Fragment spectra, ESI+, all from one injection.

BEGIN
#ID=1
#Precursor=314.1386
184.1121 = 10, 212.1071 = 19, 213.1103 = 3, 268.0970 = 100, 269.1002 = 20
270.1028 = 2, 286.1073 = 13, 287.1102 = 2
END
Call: Neutral losses: C2H4 to 286.1073, C2H6O to 268.0970. Tentatively Coumarin 314, CCOC(=O)c1cc2cc3c4c(c2oc1=O)CCCN4CCC3 (C18H19NO4, [M+H]+). Class: Coumarins and derivatives. It comes off at 5.6 min.
Chance of each structure for C18H19NO4 [M+H]+: 0.59 Coumarin 314, CCOC(=O)c1cc2cc3c4c(c2oc1=O)CCCN4CCC3 | 0.41 not listed

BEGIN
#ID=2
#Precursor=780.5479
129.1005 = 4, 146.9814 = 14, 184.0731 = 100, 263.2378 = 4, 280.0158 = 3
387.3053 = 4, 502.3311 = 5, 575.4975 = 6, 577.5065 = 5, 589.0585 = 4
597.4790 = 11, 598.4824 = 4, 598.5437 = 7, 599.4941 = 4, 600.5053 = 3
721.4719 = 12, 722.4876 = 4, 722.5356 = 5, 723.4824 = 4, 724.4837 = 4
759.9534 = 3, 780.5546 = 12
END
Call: Neutral losses: C3H9N to 721.4719. Tentative composition C42H80NNaO8P+. It comes off at 8.3 min.

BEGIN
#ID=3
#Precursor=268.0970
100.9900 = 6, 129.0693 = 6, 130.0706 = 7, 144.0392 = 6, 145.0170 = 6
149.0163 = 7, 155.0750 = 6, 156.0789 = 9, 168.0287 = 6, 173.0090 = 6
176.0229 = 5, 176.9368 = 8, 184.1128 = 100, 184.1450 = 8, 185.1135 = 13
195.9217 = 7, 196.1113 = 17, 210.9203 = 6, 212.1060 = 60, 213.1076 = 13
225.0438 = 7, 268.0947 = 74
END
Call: Small ions: 129.0693 C10H9+. Candidate ion formulas, none certain: C16H14NO3+ 0.88. If right, neutral C16H13NO3, [M+H]+. It comes off at 5.2 min.

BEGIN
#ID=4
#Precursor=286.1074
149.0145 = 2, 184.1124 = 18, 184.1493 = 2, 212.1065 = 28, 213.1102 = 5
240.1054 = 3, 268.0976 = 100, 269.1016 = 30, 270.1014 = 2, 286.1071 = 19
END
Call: Neutral losses: H2O to 268.0976, C2H2O3 to 212.1065. Tentative composition C16H16NO4+. Another ion of the same compound would help confirm this. It comes off at 5.6 min.

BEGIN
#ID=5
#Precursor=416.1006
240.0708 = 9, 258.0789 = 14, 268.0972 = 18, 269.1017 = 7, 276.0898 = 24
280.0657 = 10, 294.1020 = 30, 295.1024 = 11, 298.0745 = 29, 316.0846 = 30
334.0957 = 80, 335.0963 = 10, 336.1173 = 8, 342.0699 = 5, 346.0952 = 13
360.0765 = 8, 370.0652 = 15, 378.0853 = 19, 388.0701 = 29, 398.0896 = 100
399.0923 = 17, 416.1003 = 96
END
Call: Neutral losses: H2O to 398.0896, C2H4 to 388.0701. Candidate ion formulas, none certain: C17H22NO9S+ 0.79; C20H19ClN3O5+ 0.19. It comes off at 5.7 min.

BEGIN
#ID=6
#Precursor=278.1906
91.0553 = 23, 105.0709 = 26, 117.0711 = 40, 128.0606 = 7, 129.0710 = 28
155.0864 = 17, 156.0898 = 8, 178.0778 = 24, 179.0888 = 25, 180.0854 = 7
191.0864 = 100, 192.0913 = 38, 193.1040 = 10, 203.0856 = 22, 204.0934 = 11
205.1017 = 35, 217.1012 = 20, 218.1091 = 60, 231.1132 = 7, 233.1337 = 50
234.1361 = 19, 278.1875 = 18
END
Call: Neutral losses: C2H7N to 233.1337. Candidate ion formulas, none certain: C20H24N+ 0.88. If right, neutral C20H23N, [M+H]+. It comes off at 5.1 min.

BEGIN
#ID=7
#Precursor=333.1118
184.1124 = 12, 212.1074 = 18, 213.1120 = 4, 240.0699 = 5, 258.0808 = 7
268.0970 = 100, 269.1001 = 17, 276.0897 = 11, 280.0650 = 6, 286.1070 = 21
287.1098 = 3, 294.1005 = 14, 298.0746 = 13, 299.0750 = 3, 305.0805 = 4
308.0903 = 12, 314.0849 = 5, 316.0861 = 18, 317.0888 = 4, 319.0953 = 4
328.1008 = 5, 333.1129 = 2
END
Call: Likely metal adduct ion. It comes off at 5.6 min.

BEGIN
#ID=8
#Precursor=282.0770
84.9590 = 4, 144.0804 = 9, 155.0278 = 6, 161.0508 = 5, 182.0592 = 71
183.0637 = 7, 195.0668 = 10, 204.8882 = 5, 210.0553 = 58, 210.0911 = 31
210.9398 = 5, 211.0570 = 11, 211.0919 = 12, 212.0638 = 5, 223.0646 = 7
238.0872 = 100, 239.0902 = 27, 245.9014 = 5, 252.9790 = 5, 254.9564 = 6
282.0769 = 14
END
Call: Neutral losses: CO2 to 238.0872. Tentative composition C16H12NO4+. This scan alone may not settle the call. It comes off at 0.5 min.

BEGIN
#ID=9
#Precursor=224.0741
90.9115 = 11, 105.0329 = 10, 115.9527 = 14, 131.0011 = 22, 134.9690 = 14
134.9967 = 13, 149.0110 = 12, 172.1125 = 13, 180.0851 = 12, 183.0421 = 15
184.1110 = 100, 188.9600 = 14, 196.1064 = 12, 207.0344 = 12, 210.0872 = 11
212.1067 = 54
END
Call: Neutral losses: CO2 to 180.0851. It comes off at 5.7 min.

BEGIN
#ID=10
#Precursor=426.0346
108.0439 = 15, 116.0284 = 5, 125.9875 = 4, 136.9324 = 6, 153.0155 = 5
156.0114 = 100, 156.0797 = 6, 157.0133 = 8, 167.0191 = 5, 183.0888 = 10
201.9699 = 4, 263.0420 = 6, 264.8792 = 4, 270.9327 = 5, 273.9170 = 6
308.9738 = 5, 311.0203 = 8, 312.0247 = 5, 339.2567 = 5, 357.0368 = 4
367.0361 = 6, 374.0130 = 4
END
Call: Ion C15H16N5O4S3+, likely [M+H]+ of C15H15N5O4S3; structure open. It comes off at 3.9 min.
Chance of each structure for C15H15N5O4S3 [M+H]+: 0.23 Cc1nnc(NS(=O)(=O)c2ccc(NS(=O)(=O)c3ccc(N)cc3)cc2)s1 (in silico) | 0.77 not listed

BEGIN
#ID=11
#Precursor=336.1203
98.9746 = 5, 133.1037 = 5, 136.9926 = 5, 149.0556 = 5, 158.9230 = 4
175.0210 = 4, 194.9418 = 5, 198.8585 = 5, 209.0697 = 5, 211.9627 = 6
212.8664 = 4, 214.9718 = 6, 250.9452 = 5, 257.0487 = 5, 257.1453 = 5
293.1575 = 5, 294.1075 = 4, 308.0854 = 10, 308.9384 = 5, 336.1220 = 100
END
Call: The ion is C18H19NNaO4+. Another ion of the same compound would help confirm this. It comes off at 6.1 min.

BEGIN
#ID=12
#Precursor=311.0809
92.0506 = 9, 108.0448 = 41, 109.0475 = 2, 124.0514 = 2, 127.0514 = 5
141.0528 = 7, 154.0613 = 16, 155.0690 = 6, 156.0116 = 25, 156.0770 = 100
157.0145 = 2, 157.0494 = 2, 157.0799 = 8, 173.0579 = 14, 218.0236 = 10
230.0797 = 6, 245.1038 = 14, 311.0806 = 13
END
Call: Likely Sulfadimethoxine, COc1cc(NS(=O)(=O)c2ccc(N)cc2)nc(OC)n1 (C12H14N4O4S, [M+H]+). Class: Benzene and substituted derivatives. It comes off at 3.9 min.
Chance of each structure for C12H14N4O4S [M+H]+: 0.78 Sulfadimethoxine, COc1cc(NS(=O)(=O)c2ccc(N)cc2)nc(OC)n1 | 0.09 sulphamoprine, COc1cc(OC)nc(NS(=O)(=O)c2ccc(N)cc2)n1 | 0.05 Sulfadoxine, COc1ncnc(NS(=O)(=O)c2ccc(N)cc2)c1OC | 0.08 not listed

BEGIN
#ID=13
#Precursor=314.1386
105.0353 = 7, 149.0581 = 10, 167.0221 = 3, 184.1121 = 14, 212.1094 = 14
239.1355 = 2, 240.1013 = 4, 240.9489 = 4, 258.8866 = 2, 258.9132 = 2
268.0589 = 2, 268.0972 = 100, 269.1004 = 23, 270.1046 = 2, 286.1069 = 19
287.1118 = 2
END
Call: Neutral losses: C2H4 to 286.1069, C2H6O to 268.0972. Likely Coumarin 314, CCOC(=O)c1cc2cc3c4c(c2oc1=O)CCCN4CCC3 (C18H19NO4, [M+H]+). Class: Coumarins and derivatives. This scan alone may not settle the call. It comes off at 6.1 min.
Chance of each structure for C18H19NO4 [M+H]+: 0.87 Coumarin 314, CCOC(=O)c1cc2cc3c4c(c2oc1=O)CCCN4CCC3 | 0.13 not listed

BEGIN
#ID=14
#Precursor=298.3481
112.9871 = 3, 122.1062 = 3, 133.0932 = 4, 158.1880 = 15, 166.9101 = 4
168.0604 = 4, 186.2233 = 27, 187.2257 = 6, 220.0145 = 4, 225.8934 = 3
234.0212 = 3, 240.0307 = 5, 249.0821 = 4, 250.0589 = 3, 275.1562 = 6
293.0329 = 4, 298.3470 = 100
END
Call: Tentative composition C20H44N+. This scan alone may not settle the call. It comes off at 7.1 min.

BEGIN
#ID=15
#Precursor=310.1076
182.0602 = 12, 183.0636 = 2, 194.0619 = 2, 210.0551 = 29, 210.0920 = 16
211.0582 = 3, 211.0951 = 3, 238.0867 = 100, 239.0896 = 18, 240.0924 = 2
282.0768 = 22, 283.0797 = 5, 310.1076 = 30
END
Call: Neutral losses: C2H4 to 282.0768. Tentative composition C18H16NO4+. It comes off at 2.8 min.

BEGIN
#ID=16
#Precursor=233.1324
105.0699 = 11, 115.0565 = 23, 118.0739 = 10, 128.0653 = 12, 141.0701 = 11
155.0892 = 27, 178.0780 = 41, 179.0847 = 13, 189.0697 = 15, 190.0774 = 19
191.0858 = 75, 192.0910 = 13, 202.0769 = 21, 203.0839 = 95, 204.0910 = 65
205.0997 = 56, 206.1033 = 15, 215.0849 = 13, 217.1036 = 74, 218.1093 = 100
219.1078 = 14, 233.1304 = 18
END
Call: Neutral losses: C3H6 to 191.0858. Tentative composition C18H17+. This spectrum alone may not be enough to confirm it. It comes off at 4.6 min.

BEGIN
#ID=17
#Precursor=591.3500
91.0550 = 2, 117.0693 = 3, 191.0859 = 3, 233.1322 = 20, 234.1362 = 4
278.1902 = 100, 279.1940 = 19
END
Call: Candidate ion formulas, none certain: C28H51N2O11+ 0.11. It comes off at 4.6 min.

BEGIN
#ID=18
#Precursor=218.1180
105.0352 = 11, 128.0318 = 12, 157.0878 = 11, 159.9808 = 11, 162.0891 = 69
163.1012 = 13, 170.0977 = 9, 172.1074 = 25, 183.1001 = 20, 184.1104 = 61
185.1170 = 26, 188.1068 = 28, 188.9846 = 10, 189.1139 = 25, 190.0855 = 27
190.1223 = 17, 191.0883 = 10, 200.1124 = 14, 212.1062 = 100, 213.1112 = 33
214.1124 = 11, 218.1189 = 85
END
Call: Neutral losses: CO to 190.1223, CH2O to 188.1068. Tentative composition C13H16NO2+. This scan alone may not settle the call. Much of the strong signal is not assigned to this ion. It comes off at 5.7 min.

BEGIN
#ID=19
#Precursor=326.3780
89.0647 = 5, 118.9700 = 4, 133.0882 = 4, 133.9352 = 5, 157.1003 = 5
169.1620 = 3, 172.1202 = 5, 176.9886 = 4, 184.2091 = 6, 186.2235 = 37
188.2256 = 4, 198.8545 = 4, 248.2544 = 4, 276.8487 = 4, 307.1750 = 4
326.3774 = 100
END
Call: Tentative composition C22H48N+. It comes off at 7.8 min.

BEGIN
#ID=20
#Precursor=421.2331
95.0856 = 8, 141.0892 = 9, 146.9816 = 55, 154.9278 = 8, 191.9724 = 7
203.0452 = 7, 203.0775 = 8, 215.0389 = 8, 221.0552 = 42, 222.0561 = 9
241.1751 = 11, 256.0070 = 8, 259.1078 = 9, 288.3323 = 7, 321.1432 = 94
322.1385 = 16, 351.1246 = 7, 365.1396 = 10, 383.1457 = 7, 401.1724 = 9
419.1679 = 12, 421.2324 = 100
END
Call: Tentatively Tri(butoxyethyl)phosphate, CCCCOCCOP(=O)(OCCOCCCC)OCCOCCCC (C18H39O7P, [M+Na]+). Class: Organic phosphoric acids and derivatives. It comes off at 6.8 min.
Chance of each structure for C18H39O7P [M+Na]+: 0.65 Tri(butoxyethyl)phosphate, CCCCOCCOP(=O)(OCCOCCCC)OCCOCCCC | 0.35 not listed

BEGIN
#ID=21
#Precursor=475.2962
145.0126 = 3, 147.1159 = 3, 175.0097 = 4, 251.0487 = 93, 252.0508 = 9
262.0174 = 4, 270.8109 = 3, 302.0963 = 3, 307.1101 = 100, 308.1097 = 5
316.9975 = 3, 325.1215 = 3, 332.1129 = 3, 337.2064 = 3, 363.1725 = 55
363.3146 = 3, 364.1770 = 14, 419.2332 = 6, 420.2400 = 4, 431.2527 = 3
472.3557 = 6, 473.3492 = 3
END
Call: Ion C28H44O4P+, likely [M+H]+ of C28H43O4P; structure open. Class: Organic phosphoric acids and derivatives. It comes off at 8.2 min.
Chance of each structure for C28H43O4P [M+H]+: 0.30 bis(2,4-ditert-butylphenyl) hydrogen phosphate, CC(C)(C)c1ccc(OP(=O)(O)Oc2ccc(C(C)(C)C)cc2C(C)(C)C)c(C(C)(C)C)c1 | 0.07 bis(2,6-ditert-butylphenyl) hydrogen phosphate, CC(C)(C)c1cccc(C(C)(C)C)c1OP(=O)(O)Oc1c(C(C)(C)C)cccc1C(C)(C)C | 0.04 CC(C)(C)CC(C)(C)c1ccc(OP(=O)(O)Oc2ccc(C(C)(C)CC(C)(C)C)cc2)cc1 | 0.03 bis(3,5-ditert-butylphenyl) hydrogen phosphate, CC(C)(C)c1cc(OP(=O)(O)Oc2cc(C(C)(C)C)cc(C(C)(C)C)c2)cc(C(C)(C)C)c1 | 0.56 not listed

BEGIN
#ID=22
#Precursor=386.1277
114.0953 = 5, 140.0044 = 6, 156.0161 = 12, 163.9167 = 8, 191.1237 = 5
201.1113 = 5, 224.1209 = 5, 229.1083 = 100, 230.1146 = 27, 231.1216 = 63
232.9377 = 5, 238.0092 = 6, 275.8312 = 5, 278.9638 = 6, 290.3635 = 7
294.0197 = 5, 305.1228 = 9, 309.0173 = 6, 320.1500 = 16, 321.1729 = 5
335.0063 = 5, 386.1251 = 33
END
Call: Ion C18H20N5O3S+, likely [M+H]+ of C18H19N5O3S; structure open. This scan alone may not settle the call. It comes off at 5.4 min.
Chance of each structure for C18H19N5O3S [M+H]+: 0.14 Nc1ccc(S(=O)(=O)Nc2nc3ccccc3nc2N2CCOCC2)cc1 | 0.14 COc1ccc(C)c(Nc2nccnc2NS(=O)(=O)c2cccc(N)c2)c1 | 0.72 not listed

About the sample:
Study organism: Homo sapiens
MS platform: maXis
Keywords: breast milk, GNPS, SEED CMI
